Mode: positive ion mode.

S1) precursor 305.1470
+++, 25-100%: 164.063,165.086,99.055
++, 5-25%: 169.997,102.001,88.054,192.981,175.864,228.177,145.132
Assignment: Ion formula C14H22N2NaO4+; adduct and structure open. A better scan would help confirm this. RT 7.7 min.
Peaks:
165.086 C5H13N2O4+ loss of C9H9Na
99.055 C4H7N2O+

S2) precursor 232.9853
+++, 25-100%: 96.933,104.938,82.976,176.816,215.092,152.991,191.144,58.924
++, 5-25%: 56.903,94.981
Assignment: No annotation. RT 7.7 min.

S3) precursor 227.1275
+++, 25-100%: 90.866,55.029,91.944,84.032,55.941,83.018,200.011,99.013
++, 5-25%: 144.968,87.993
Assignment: No annotation. RT 7.8 min.

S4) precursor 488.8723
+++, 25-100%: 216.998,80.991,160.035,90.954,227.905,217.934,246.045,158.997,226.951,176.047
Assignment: Likely inorganic or metal-containing ion. A better scan would help confirm this. RT 7.8 min.

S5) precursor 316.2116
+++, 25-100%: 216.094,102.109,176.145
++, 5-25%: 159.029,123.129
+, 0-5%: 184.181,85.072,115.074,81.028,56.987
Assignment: Ion formula probably C16H30NO5+. A better scan would help confirm this. Much of the strong signal is not assigned to this ion. RT 7.8 min.

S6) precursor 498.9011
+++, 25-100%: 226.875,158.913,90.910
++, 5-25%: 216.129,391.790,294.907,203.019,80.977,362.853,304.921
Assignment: Likely inorganic or metal-containing ion. RT 7.8 min.

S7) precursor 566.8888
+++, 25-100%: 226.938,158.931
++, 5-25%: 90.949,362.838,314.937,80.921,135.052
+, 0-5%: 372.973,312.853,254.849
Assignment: Likely inorganic or metal-containing ion. RT 7.8 min.

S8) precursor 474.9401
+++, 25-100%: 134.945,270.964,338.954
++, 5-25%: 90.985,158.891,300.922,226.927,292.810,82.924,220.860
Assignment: Likely inorganic or metal-containing ion. RT 7.8 min.

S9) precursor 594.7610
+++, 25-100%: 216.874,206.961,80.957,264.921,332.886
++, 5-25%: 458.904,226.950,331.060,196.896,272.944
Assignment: Likely inorganic or metal-containing ion. RT 7.8 min.

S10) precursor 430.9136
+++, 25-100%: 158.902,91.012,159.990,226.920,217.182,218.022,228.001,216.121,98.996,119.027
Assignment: Reads as salt cluster ion (C6H6O12Na7+). A better scan would help confirm this. RT 7.8 min.

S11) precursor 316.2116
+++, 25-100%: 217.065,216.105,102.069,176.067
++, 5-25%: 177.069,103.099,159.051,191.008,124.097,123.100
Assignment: Ion formula probably C16H30NO5+. A better scan would help confirm this. Much of the strong signal is not assigned to this ion. RT 7.8 min.

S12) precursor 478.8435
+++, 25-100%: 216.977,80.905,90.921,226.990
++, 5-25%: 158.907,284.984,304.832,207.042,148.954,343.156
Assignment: Likely inorganic or metal-containing ion. RT 7.8 min.

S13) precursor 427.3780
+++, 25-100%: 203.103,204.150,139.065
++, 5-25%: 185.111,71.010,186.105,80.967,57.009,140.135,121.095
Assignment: Ion formula C26H51O4+; adduct and structure open. A better scan would help confirm this. Much of the strong signal is not assigned to this ion. RT 7.8 min.

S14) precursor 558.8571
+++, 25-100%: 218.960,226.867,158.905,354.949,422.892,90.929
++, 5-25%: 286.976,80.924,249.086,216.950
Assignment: Likely inorganic or metal-containing ion. RT 7.8 min.

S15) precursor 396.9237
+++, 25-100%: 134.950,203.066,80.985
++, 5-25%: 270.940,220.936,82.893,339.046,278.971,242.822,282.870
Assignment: Likely inorganic or metal-containing ion. RT 7.8 min.

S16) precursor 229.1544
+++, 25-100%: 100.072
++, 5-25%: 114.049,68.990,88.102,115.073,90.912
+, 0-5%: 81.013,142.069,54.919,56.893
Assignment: Ion formula probably C11H21N2O3+. A better scan would help confirm this. Much of the strong signal is not assigned to this ion. RT 7.8 min.

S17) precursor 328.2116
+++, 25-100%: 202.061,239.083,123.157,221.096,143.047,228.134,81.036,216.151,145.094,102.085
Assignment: Ion formula probably C17H30NO5+. Much of the strong signal is not assigned to this ion. RT 7.8 min.

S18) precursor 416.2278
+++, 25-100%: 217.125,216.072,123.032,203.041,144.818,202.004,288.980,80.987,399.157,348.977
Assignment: Ion formula probably C20H34NO8+. Much of the strong signal is not assigned to this ion. RT 7.8 min.

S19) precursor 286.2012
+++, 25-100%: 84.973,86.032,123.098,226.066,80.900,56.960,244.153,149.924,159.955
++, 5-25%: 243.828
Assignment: Ion formula probably C15H28NO4+. Much of the strong signal is not assigned to this ion. RT 7.8 min.

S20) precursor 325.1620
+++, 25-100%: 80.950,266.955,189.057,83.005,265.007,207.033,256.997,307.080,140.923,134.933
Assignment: Unknown. RT 7.8 min.

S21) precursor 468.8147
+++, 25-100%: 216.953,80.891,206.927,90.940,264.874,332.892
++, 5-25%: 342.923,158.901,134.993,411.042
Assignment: Likely inorganic or metal-containing ion. RT 7.8 min.

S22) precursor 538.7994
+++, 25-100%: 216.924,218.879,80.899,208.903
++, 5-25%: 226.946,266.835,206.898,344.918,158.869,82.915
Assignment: Likely inorganic or metal-containing ion. RT 7.8 min.

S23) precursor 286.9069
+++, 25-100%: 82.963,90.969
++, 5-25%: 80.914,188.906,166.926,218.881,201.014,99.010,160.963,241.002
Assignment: Likely inorganic or metal-containing ion. RT 7.8 min.

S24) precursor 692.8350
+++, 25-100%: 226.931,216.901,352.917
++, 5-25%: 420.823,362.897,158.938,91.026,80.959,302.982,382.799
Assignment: Likely inorganic or metal-containing ion. RT 7.8 min.

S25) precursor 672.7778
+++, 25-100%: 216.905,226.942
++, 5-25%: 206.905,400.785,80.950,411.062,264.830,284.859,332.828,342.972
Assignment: Likely inorganic or metal-containing ion. RT 7.8 min.

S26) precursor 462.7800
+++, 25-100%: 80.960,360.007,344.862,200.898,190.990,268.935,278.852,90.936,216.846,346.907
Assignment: Likely inorganic or metal-containing ion. RT 7.8 min.

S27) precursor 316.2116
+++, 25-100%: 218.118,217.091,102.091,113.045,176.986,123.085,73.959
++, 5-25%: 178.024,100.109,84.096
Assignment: Ion formula probably C16H30NO5+. Much of the strong signal is not assigned to this ion. RT 7.8 min.

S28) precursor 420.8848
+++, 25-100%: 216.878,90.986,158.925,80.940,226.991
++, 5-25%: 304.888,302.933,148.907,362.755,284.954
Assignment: Likely inorganic or metal-containing ion. RT 7.8 min.

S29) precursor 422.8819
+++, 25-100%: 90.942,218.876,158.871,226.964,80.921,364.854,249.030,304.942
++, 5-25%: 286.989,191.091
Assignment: Likely inorganic or metal-containing ion. RT 7.8 min.

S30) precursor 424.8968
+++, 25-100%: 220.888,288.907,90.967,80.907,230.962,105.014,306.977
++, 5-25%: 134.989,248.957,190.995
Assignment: Likely inorganic or metal-containing ion. RT 7.8 min.

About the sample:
Organism or sample type: Homo sapiens
MS platform: Orbitrap Eclipse
Material: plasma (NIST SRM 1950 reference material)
Method: MS/MS in quadrupole linear ion trap
Dataset: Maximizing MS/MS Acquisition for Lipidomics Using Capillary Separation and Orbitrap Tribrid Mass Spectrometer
